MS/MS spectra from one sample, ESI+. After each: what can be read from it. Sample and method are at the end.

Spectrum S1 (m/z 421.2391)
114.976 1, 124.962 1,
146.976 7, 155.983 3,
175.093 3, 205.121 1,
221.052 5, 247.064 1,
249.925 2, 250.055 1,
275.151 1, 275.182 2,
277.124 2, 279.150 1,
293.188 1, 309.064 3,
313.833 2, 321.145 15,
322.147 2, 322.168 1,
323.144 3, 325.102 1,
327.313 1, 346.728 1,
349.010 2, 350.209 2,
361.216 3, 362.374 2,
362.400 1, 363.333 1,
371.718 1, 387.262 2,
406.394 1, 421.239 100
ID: Losses from the precursor: C2H4O2 to 361.216, C6H10O4 to 275.182. RT 12.0 min. Collision energy 15.

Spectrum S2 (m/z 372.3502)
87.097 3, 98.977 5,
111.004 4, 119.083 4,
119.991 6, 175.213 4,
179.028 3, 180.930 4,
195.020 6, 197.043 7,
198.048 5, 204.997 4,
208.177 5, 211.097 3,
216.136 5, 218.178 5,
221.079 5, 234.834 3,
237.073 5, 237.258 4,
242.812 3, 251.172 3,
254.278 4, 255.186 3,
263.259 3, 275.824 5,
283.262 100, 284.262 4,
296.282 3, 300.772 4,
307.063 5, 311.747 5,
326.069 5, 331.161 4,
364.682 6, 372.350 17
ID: Candidate ion formulas, none certain: C22H46NO3+ (score 0.13, explains 32%). RT 11.4 min. Collision energy 15.

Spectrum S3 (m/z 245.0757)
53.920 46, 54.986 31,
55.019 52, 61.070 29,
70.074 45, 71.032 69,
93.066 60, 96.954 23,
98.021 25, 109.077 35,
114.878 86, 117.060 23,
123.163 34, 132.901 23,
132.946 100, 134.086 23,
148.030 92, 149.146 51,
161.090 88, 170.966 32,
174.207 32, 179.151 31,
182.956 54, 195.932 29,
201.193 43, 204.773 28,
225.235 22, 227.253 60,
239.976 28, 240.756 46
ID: Not annotated. RT 10.3 min. Collision energy 15.

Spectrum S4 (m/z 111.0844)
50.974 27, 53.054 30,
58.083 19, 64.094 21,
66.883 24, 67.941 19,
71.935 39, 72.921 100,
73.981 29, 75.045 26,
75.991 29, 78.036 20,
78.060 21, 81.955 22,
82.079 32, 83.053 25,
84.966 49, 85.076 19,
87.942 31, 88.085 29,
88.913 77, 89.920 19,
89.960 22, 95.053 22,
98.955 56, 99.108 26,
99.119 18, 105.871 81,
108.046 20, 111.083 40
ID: Losses from the precursor: C2H4 to 83.053. RT 14.0 min. Collision energy 15.

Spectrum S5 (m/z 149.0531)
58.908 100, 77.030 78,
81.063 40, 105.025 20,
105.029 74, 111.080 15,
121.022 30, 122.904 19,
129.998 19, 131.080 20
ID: Losses from the precursor: C2H4 to 121.022. RT 8.4 min. Collision energy 15.

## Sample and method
Acquired on: Waters SYNAPT G2-S
